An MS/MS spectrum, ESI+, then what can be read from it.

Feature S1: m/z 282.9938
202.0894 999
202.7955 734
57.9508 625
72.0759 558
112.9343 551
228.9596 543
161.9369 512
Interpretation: Reads as inorganic or metal-containing ion. Estimated probability 0.65. The spectrum may be mixed. RT = 30 s Energy setting: 23.

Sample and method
Species: Homo sapiens
Acquired on: Thermo Orbitrap Exploris 240
Material: cultured fibroblast cells
Time: 48 hours post infection
Treatment: mock infection
Strain: HFF-hTERT fibroblasts
Sample metadata: infection status: Uninfected
Title: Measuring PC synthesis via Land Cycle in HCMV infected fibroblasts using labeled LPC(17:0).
